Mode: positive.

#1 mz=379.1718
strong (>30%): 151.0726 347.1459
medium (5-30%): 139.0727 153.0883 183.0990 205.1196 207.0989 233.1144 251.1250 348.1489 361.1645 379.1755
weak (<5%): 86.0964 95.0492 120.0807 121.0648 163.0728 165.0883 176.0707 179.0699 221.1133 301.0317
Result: Neutral losses: CH4O to 347.1459, C6H10O4 to 233.1144. No formula scored well. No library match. It comes off at 196 s.

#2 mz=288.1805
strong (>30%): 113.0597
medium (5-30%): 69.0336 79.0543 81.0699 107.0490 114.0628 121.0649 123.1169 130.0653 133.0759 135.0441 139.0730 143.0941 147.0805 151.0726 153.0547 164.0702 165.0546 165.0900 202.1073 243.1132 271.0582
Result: Ion C14H26NO5+, likely [M+H]+ of C14H25NO5; structure open. Class: Carboxylic acids and derivatives. A better scan would help confirm this. It comes off at 197 s.
Peak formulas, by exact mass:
m/z 202.1073 C9H16NO4+ loss of C5H10O
m/z 153.0547 C8H9O3+
m/z 147.0805 C10H11O+
m/z 135.0441 C8H7O2+
m/z 130.0653 C9H8N+
m/z 123.1169 C9H15+
m/z 121.0649 C8H9O+
m/z 113.0597 C6H9O2+
m/z 107.0490 C7H7O+
m/z 81.0699 C6H9+
m/z 79.0543 C6H7+
m/z 69.0336 C4H5O+

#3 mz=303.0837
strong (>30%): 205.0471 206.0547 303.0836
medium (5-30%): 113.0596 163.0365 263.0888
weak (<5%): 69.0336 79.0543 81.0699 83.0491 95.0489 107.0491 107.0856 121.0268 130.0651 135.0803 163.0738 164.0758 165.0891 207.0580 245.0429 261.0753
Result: Ion C14H16NaO6+, likely [M+Na]+ of C14H16O6; structure open. It comes off at 199 s.
Peak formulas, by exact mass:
m/z 303.0836 precursor
m/z 261.0753 C14H13O5+ loss of H3NaO
m/z 206.0547 C9H11NaO4+•
m/z 205.0471 C9H10NaO4+ loss of C5H6O2
m/z 163.0738 C8H12NaO2+
m/z 163.0365 C7H8NaO3+
m/z 113.0596 C6H9O2+

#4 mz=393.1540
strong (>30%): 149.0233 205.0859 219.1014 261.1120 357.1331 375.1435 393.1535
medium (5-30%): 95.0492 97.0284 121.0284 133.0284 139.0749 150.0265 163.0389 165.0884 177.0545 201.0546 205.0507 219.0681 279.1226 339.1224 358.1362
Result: Ion formula probably C20H25O8+. It comes off at 200 s.
Peak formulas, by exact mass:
m/z 393.1535 precursor
m/z 375.1435 C20H23O7+ loss of H2O
m/z 357.1331 C20H21O6+ loss of 2 H2O
m/z 339.1224 C20H19O5+ loss of 3 H2O
m/z 279.1226 C15H19O5+
m/z 261.1120 C15H17O4+
m/z 219.1014 C13H15O3+
m/z 205.0859 C12H13O3+
m/z 201.0546 C12H9O3+
m/z 177.0545 C10H9O3+
m/z 163.0389 C9H7O3+
m/z 149.0233 C8H5O3+
m/z 139.0749 C8H11O2+
m/z 133.0284 C8H5O2+
m/z 121.0284 C7H5O2+
m/z 97.0284 C5H5O2+
m/z 95.0492 C6H7O+

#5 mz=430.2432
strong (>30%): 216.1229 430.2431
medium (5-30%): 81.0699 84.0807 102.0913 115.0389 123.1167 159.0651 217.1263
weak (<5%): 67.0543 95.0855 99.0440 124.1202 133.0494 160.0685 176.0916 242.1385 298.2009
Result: Likely COC(=O)CCC(=O)OCCN1C(C)(C)CC(OC(=O)CCC(=O)OC)CC1(C)C (C21H35NO8, [M+H]+). Class: Carboxylic acids and derivatives. It comes off at 200 s.
Peak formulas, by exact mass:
m/z 430.2431 precursor
m/z 242.1385 C12H20NO4+
m/z 216.1229 C10H18NO4+
m/z 176.0916 C7H14NO4+
m/z 159.0651 C7H11O4+ (*CCOC(=O)CCC(=O)OC)
m/z 123.1167 C9H15+
m/z 115.0389 C5H7O3+ (*C(=O)CCC(=O)OC)
m/z 102.0913 C5H12NO+
m/z 84.0807 C5H10N+ tetrahydropyridinium (piperidine type)
m/z 81.0699 C6H9+
Chance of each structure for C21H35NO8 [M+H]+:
COC(=O)CCC(=O)OCCN1C(C)(C)CC(OC(=O)CCC(=O)OC)CC1(C)C (78%)
none of these (22%)

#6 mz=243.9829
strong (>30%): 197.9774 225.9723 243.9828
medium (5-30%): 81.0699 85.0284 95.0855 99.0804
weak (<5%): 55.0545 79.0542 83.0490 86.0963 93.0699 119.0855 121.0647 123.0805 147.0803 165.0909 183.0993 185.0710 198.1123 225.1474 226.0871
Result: Ion C9H7ClNO3S+, likely [M+H]+ of C9H6ClNO3S; structure open. A better scan would help confirm this. It comes off at 200 s.
Peak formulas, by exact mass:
m/z 243.9828 precursor
m/z 225.9723 C9H5ClNO2S+ loss of H2O
m/z 197.9774 C8H5ClNOS+ loss of CH2O2
m/z 85.0284 C4H5O2+
m/z 79.0542 C6H7+
Chance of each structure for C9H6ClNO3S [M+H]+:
benazolin, O=C(O)Cn1c(=O)sc2cccc(Cl)c21 (17%)
none of these (83%)

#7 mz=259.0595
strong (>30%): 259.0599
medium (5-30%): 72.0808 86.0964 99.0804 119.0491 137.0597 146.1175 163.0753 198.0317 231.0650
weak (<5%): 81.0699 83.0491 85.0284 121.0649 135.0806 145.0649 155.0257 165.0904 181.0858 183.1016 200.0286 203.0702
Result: Neutral losses: CO to 231.0650. Fragments with one fitting formula: 137.0597 C8H9O2+, 135.0806 C9H11O+, 121.0649 C8H9O+, 99.0804 C6H11O+, 85.0284 C4H5O2+, 83.0491 C5H7O+, 81.0699 C6H9+, 72.0808 C4H10N+. No formula scored well. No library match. It comes off at 203 s.

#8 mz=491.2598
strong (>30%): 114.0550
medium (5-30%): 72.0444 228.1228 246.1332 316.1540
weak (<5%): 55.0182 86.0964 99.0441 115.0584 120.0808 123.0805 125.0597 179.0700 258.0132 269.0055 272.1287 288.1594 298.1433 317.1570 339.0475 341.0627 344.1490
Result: Fragments with one fitting formula: 114.0550 C5H8NO2+, 72.0444 C3H6NO+. No formula scored well. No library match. It comes off at 204 s.

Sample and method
Organism: Alternaria
Mass spectrometer: Q Exactive
Extract: ethyl acetate
Method: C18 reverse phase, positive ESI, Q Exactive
Material: fungal culture extract
Time: 3 weeks
Data set: Chemical and Genetic Fungal Diversity
Repository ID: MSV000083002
